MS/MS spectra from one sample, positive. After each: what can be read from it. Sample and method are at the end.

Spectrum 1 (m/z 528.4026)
69.0705 37 C5H9+
81.0706 61 C6H9+
83.0861 40 C6H11+
95.0861 65 C7H11+
107.0860 50 C8H11+
109.1016 100 C8H13+
119.0860 38 C9H11+
121.1015 38 C9H13+
123.1173 34 C9H15+
155.1068 100 C9H15O2+
173.1174 50 C9H17O3+
187.1331 99 C10H19O3+
277.2162 68 C18H29O2+
309.2425 37 C19H33O3+
Assignment: Best ion formula, uncertain: C28H54N3O6+. Estimated probability 0.56. Elutes at 11.5 min.

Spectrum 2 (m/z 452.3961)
57.0707 9 C4H9+
89.0603 84
95.0861 9 C7H11+
133.0861 66
174.0764 11
177.1124 10
198.1491 20 C11H20NO2+
239.1491 100 C10H23O6+
240.1525 9
248.2375 21 C17H30N+
308.2586 42
392.3162 67
393.3197 17
434.3270 23
Assignment: Best ion formula, uncertain: C24H54NO6+. Class: Organooxygen compounds. Estimated probability 0.74. Elutes at 11.6 min.

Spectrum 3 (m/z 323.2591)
67.0549 19 C5H7+
69.0706 25 C5H9+
81.0705 40 C6H9+
83.0861 23 C6H11+
93.0704 27 C7H9+
95.0861 40 C7H11+
107.0859 21 C8H11+
109.1016 30 C8H13+
121.1015 21 C9H13+
135.1170 19 C10H15+ (loss of C10H20O3)
291.2319 36 C19H31O2+ (loss of CH4O)
292.2261 26
321.2424 42
323.2581 100 C20H35O3+ precursor
Assignment: Composition C20H35O3+; not identified further. Estimated probability 1.00. Elutes at 11.4 min.

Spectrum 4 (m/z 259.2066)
57.0707 28 C4H9+
67.0550 11 C5H7+ (loss of C13H20O)
107.0861 9 C8H11+ (loss of C10H16O)
109.1016 12 C8H13+ (loss of C10H14O)
121.1015 10 C9H13+ (loss of C9H14O)
127.1121 20 C8H15O+ (loss of C10H12)
133.1015 11 C10H13+ (loss of C8H14O)
159.1172 9 C12H15+ (loss of C6H12O)
161.1328 9 C12H17+ (loss of C6H10O)
215.1282 33
241.1953 10 C18H25+ (loss of H2O)
243.2110 9
257.3036 15
259.2059 100 C18H27O+ precursor
Assignment: Composition C18H27O+; not identified further. Estimated probability 1.00. Elutes at 11.4 min.

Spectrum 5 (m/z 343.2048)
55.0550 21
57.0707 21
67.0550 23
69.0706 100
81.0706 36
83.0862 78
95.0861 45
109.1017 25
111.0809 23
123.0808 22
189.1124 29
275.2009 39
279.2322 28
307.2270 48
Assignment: Losses from the precursor: HCl to 307.2270. Fragments with one fitting formula: 111.0809 C7H11O+, 109.1017 C8H13+, 95.0861 C7H11+, 83.0862 C6H11+, 81.0706 C6H9+, 69.0706 C5H9+, 67.0550 C5H7+, 57.0707 C4H9+, 55.0550 C4H7+. Elutes at 11.4 min.

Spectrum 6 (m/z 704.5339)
60.0452 30 C2H6NO+
81.0706 9 C6H9+
95.0860 11 C7H11+
109.1016 7 C8H13+
141.0184 11 C6H5O4+
254.2842 9 C17H36N+
266.2845 19 C18H36N+
284.2949 100 C18H38NO+
285.2984 16
326.3054 11 C20H40NO2+
367.3081 7
460.3273 63 C24H46NO7+
461.3306 13
704.5325 8 C38H74NO10+ precursor
Assignment: [M+H]+ of C38H73NO10; a weak lead is Alpha-Galactouronosylceramide II, CCCCCCCCCCCCCCCC(O)C(COC1OC(C(=O)O)C(O)C(O)C1O)NC(=O)C(O)CCCCCCCCCCCC or something close to it. Estimated probability 0.55. Elutes at 11.6 min.
Chance of each structure for C38H73NO10 [M+H]+: Alpha-Galactouronosylceramide II, CCCCCCCCCCCCCCCC(O)C(COC1OC(C(=O)O)C(O)C(O)C1O)NC(=O)C(O)CCCCCCCCCCCC (55%) | none of these (45%)

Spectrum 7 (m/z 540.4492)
57.0706 3
81.0706 3
87.0447 3
89.0603 100
90.0637 4
95.0860 3
133.0861 79
134.0894 4
177.1124 20
221.1388 4
239.1491 4 C10H23O6+
283.1753 4 C12H27O7+
327.2014 70 C14H31O8+
328.2048 10
Assignment: [M+NH4]+ of C28H58O8; a weak lead is CCCCCCCCCCCCCCOCCOCCOCCOCCOCCOCCOCCO or something close to it. Class: Organooxygen compounds. Estimated probability 0.59. Elutes at 11.6 min.
Chance of each structure for C28H58O8 [M+NH4]+: CCCCCCCCCCCCCCOCCOCCOCCOCCOCCOCCOCCO (59%) | none of these (41%)

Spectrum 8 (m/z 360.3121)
69.0706 88 C5H9+
81.0705 29 C6H9+
95.0861 62 C7H11+
97.1018 21 C7H13+
111.1173 62 C8H15+
123.0808 50 C8H11O+
125.0964 31 C8H13O+
141.1274 35 C9H17O+
143.1431 41 C9H19O+
155.1068 54 C9H15O2+
187.1332 100 C10H19O3+ (loss of C10H23NO)
203.1280 39 C10H19O4+ (loss of C10H23N)
279.2321 88 C18H31O2+ (loss of C2H11NO2)
311.2584 73 C19H35O3+ (loss of CH7NO)
Assignment: C20H42NO4+; most likely C20H38O4 as [M+NH4]+. No structure assigned. Estimated probability 0.89. Elutes at 11.4 min.

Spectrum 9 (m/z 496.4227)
57.0706 4
69.0705 3
81.0706 3
89.0603 100
90.0637 4
95.0860 6 C7H11+
109.1015 5 C8H13+
133.0861 66
134.0894 4
177.1123 19
195.1231 6 C8H19O5+
239.1493 3
283.1751 85 C12H27O7+
284.1786 11
Assignment: C26H58NO7+; most likely C26H54O7 as [M+NH4]+. No structure assigned. Estimated probability 0.89. Elutes at 11.6 min.
Chance of each structure for C26H54O7 [M+NH4]+: 3,6,9,12,15,18-Hexaoxadotriacontan-1-ol, CCCCCCCCCCCCCCOCCOCCOCCOCCOCCOCCO (30%) | CCCCCCCCCCCCC(C)OCCOCCOCCOCCOCCOCCO (in silico) (7%) | none of these (63%)

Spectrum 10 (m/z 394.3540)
57.0706 27 C4H9+
69.0706 20 C5H9+
71.0862 20 C5H11+
81.0705 22 C6H9+
89.0603 96
95.0861 47 C7H11+
109.1016 23 C8H13+
121.1015 16 C9H13+
123.0808 33 C8H11O+
133.0861 49
155.1068 17 C9H15O2+
187.1331 44 C10H19O3+
195.1230 100 C8H19O5+ (loss of C13H29N)
377.3264 33 C21H45O5+ (loss of NH3)
Assignment: Best ion formula, uncertain: C21H48NO5+. Estimated probability 0.81. Elutes at 11.5 min.
Chance of each structure for C21H44O5 [M+NH4]+: 2-[2-[2-(2-tridecoxyethoxy)ethoxy]ethoxy]ethanol, CCCCCCCCCCCCCOCCOCCOCCOCCO (38%) | 2-[2-[2-[2-(11-methyldodecoxy)ethoxy]ethoxy]ethoxy]ethanol, CC(C)CCCCCCCCCCOCCOCCOCCOCCO (4%) | none of these (58%)

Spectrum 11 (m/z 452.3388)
89.0603 77
133.0861 62
174.0762 14 C7H12NO4+
177.1123 10
198.1490 29 C11H20NO2+
239.1490 100
240.1524 11
248.2374 23 C17H30N+
308.2584 53
309.2617 11
392.3161 81
393.3194 17
434.3269 30 C24H45NNaO4+ (loss of H2O)
452.3377 43 C24H47NNaO5+ precursor
Assignment: Best ion formula, uncertain: C24H47NNaO5+. Another ion of the same compound would help confirm this. Estimated probability 0.86. Elutes at 11.7 min.

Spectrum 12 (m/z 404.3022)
69.0706 67 C5H9+
81.0706 74 C6H9+
83.0862 100 C6H11+
95.0861 88 C7H11+
97.1018 56 C7H13+
109.1017 91 C8H13+
121.1015 56 C9H13+
123.1172 53 C9H15+
133.1015 51 C10H13+
217.1953 56 C16H25+ (loss of C5H17NO6)
235.2061 70
253.2164 65 C16H29O2+ (loss of C5H13NO4)
271.2271 57 C16H31O3+ (loss of C5H11NO3)
321.2425 45 C20H33O3+ (loss of CH9NO3)
Assignment: C21H42NO6+; most likely C21H38O6 as [M+NH4]+. No structure assigned. Estimated probability 0.87. Elutes at 11.4 min.

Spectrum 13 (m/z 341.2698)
67.0550 13 C5H7+
69.0706 15 C5H9+
81.0705 23 C6H9+
83.0862 17 C6H11+
90.0556 100
95.0861 23 C7H11+
97.1017 12 C7H13+
107.0860 12 C8H11+
109.1016 15 C8H13+
121.1015 14 C9H13+
135.1170 13 C10H15+
277.2165 17 C18H29O2+ (loss of C2H8O2)
309.2427 13 C19H33O3+ (loss of CH4O)
341.2668 12 C20H37O4+ precursor
Assignment: C20H37O4+; most likely C20H36O4 as [M+H]+. No structure assigned. Estimated probability 0.89. Elutes at 11.3 min.

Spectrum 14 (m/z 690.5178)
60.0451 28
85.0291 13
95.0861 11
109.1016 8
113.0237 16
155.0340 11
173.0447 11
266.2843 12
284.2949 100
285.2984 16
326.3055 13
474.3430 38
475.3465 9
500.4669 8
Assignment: Tentative formulas, best first: C37H72NO10+, score 0.64. If C37H72NO10+: main product ions: 500.4669 C30H62NO4+, 474.3430 C25H48NO7+, 326.3055 C20H40NO2+, 284.2949 C18H38NO+, 266.2843 C18H36N+, 173.0447 C7H9O5+, 155.0340 C7H7O4+, 113.0237 C5H5O3+, 109.1016 C8H13+, 95.0861 C7H11+, 85.0291 C4H5O2+. Elutes at 11.4 min.

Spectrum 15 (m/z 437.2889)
57.0707 8 C4H9+
71.0863 7 C5H11+
81.0706 10 C6H9+
89.0603 31
95.0861 13 C7H11+
107.0861 8 C8H11+
109.1017 12 C8H13+
121.1016 8 C9H13+
133.0863 24
239.1493 37 C10H23O6+ (loss of C13H19Na)
319.2275 8 C20H31O3+ (loss of C3H11NaO3)
371.1633 10
435.3081 23
437.2871 100 C23H42NaO6+ precursor
Assignment: C23H42NaO6+; most likely C23H42O6 as [M+Na]+. No structure assigned. Another ion of the same compound would help confirm this. Estimated probability 0.73. Elutes at 11.5 min.

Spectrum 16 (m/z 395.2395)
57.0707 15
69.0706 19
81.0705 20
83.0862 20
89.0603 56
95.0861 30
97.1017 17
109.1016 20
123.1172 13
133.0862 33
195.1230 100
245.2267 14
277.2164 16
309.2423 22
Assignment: Fragments with one fitting formula: 123.1172 C9H15+, 109.1016 C8H13+, 97.1017 C7H13+, 95.0861 C7H11+, 89.0603 C4H9O2+, 83.0862 C6H11+, 81.0705 C6H9+, 69.0706 C5H9+, 57.0707 C4H9+. Elutes at 11.4 min.

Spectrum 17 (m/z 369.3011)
69.0706 31 C5H9+
81.0706 25 C6H9+
83.0862 26 C6H11+
93.0704 16 C7H9+
95.0861 33 C7H11+
97.1017 24 C7H13+
109.1016 26 C8H13+
121.1014 20 C9H13+
133.1014 16 C10H13+
135.1170 19 C10H15+
277.2527 29 C19H33O+ (loss of C3H8O3)
305.2475 100 C20H33O2+ (loss of C2H8O2)
306.2513 23
333.2404 54
Assignment: C22H41O4+; most likely C22H40O4 as [M+H]+. No structure assigned. Class: Fatty Acyls. Estimated probability 0.81. Elutes at 11.5 min.
Chance of each structure for C22H40O4 [M+H]+: dimethyl (E)-icos-10-enedioate, COC(=O)CCCCCCCCC=CCCCCCCCCC(=O)OC (47%) | none of these (53%)

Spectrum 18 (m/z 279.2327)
57.0706 23 C4H9+
67.0550 32 C5H7+
69.0706 17 C5H9+
81.0705 51 C6H9+ (loss of C12H22O2)
93.0704 31 C7H9+ (loss of C11H22O2)
95.0861 51 C7H11+ (loss of C11H20O2)
107.0860 22 C8H11+ (loss of C10H20O2)
109.1016 32 C8H13+ (loss of C10H18O2)
121.1015 29 C9H13+ (loss of C9H18O2)
123.1171 17 C9H15+ (loss of C9H16O2)
133.1014 19 C10H13+ (loss of C8H18O2)
135.1170 26 C10H15+ (loss of C8H16O2)
277.2164 80
279.2323 100 C18H31O2+ precursor
Assignment: Composition C18H31O2+; not identified further. Class: Fatty Acyls. Estimated probability 1.00. Elutes at 11.3 min.

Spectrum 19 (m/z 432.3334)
57.0707 49 C4H9+
69.0706 84 C5H9+
81.0706 94 C6H9+
83.0862 77 C6H11+
95.0861 100 C7H11+
97.1018 70 C7H13+
107.0860 45 C8H11+
109.1016 92 C8H13+
121.1015 46 C9H13+
123.1172 63 C9H15+
135.1171 45 C10H15+
245.2265 57
251.0468 61
263.2371 63
Assignment: Best ion formula, uncertain: C23H46NO6+. Estimated probability 0.84. Elutes at 11.6 min.

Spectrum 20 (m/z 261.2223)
81.0705 17 C6H9+ (loss of C12H20O)
93.0705 12 C7H9+ (loss of C11H20O)
95.0861 19 C7H11+ (loss of C11H18O)
107.0860 11 C8H11+ (loss of C10H18O)
109.1016 13 C8H13+ (loss of C10H16O)
121.1015 15 C9H13+ (loss of C9H16O)
133.1013 11 C10H13+ (loss of C8H16O)
135.1170 15 C10H15+ (loss of C8H14O)
147.1170 12 C11H15+ (loss of C7H14O)
161.1326 11 C12H17+ (loss of C6H12O)
243.2110 13 C18H27+ (loss of H2O)
245.2265 12
259.2058 23
261.2214 100 C18H29O+ precursor
Assignment: Composition C18H29O+; not identified further. Estimated probability 1.00. Elutes at 11.4 min.

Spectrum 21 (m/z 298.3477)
57.0706 6 C4H9+
67.0550 2
69.0706 4 C5H9+
71.0863 6 C5H11+
81.0705 4
83.0862 3 C6H11+
95.0860 4
97.1017 3 C7H13+
109.1016 3
123.1171 3
141.1275 3
186.2218 15 C12H28N+ (loss of C8H16)
256.2634 3
298.3469 100 C20H44N+ precursor
Assignment: Best ion formula, uncertain: C20H44N+. Estimated probability 0.88. Elutes at 11.7 min.

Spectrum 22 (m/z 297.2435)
57.0707 33 C4H9+
67.0549 60 C5H7+
69.0706 42 C5H9+
81.0705 100 C6H9+
83.0861 34 C6H11+
93.0704 36 C7H9+
95.0861 88 C7H11+
107.0860 38 C8H11+ (loss of C10H22O3)
109.1016 64 C8H13+ (loss of C10H20O3)
121.1014 46 C9H13+ (loss of C9H20O3)
135.1169 47 C10H15+ (loss of C8H18O3)
141.1275 35 C9H17O+ (loss of C9H16O2)
186.2219 63
297.2423 92 C18H33O3+ precursor
Assignment: Tentatively the lipid FA 18:1;O2 (C18H34O4, [M+H-H2O]+). Estimated probability 0.53. Elutes at 11.3 min.

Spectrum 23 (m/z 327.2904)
55.0550 10 C4H7+
67.0550 11 C5H7+
69.0706 24 C5H9+
81.0705 22 C6H9+
83.0862 26 C6H11+
89.0603 12
95.0861 26 C7H11+
97.1017 17 C7H13+
109.1016 20 C8H13+
119.0859 10 C9H11+
133.1013 13 C10H13+ (loss of C10H26O3)
245.2266 10 C18H29+ (loss of C2H10O3)
295.2632 10 C19H35O2+ (loss of CH4O)
327.2894 100 C20H39O3+ precursor
Assignment: C20H39O3+; most likely C20H38O3 as [M+H]+. No structure assigned. Estimated probability 0.74. Elutes at 11.4 min.
Chance of each structure for C20H38O3 [M+H]+: ethyl 8-(3-octyloxiran-2-yl)octanoate, CCCCCCCCC1OC1CCCCCCCC(=O)OCC (15%) | none of these (85%)

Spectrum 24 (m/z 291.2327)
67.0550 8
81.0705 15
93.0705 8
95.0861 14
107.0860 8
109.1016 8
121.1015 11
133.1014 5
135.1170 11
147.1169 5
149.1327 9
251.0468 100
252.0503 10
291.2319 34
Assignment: Composition C19H31O2+; not identified further. Much of the strong signal is not assigned to this ion. Elutes at 11.5 min.

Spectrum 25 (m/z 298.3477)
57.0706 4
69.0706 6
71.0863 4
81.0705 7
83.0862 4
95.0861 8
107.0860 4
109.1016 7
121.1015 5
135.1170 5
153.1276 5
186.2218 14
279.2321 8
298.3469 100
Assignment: Best ion formula, uncertain: C20H44N+. Elutes at 11.4 min.

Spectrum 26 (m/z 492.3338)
57.0706 7 C4H9+
85.0654 7 C5H9O+
95.0861 7 C7H11+
121.1016 5 C9H13+
134.0603 18 C8H8NO+
238.1440 12 C13H20NO3+
288.2324 46 C19H30NO+
289.2358 9
348.2536 100 C21H34NO3+ (loss of C7H12O3)
349.2571 23
372.2900 7 C24H38NO2+ (loss of C4H8O4)
432.3114 27 C26H42NO4+ (loss of C2H4O2)
433.3150 8
492.3374 7 C28H46NO6+ precursor
Assignment: Best ion formula, uncertain: C28H46NO6+. Estimated probability 0.84. Elutes at 11.5 min.

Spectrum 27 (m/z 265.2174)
67.0550 45 C5H7+ (loss of C12H22O2)
81.0706 81 C6H9+ (loss of C11H20O2)
93.0705 31 C7H9+ (loss of C10H20O2)
95.0861 93 C7H11+ (loss of C10H18O2)
107.0860 32 C8H11+ (loss of C9H18O2)
109.1017 66 C8H13+ (loss of C9H16O2)
121.1015 44 C9H13+ (loss of C8H16O2)
123.1172 54 C9H15+ (loss of C8H14O2)
133.1014 28 C10H13+ (loss of C7H16O2)
135.1171 32 C10H15+ (loss of C7H14O2)
149.1327 27 C11H17+ (loss of C6H12O2)
245.2267 25
263.2372 94
265.2164 100 C17H29O2+ precursor
Assignment: Composition C17H29O2+; not identified further. Estimated probability 1.00. Elutes at 11.3 min.

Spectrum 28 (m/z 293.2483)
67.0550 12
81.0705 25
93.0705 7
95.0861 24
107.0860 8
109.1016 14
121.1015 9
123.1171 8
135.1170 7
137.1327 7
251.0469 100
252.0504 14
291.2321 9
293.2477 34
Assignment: Composition C19H33O2+; not identified further. Much of the strong signal is not assigned to this ion. Elutes at 11.5 min.

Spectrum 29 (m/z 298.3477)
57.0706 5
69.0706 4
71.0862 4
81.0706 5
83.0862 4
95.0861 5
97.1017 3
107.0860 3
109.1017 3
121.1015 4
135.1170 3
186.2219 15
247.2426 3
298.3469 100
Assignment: Best ion formula, uncertain: C20H44N+. Elutes at 11.6 min.

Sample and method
Listed for the study as a whole: Synechococcus, environmental samples
Mass spectrometer: Q Exactive HF-X
Preparation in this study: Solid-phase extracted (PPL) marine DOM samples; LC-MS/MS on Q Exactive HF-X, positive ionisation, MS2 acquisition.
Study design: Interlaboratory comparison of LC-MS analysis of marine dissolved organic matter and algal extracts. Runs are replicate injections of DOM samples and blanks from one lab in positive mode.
Method: positive mode, MS2, Q Exactive HF-X
Title: DOM Interlab-LCMS 2021 - lab 18
Accession: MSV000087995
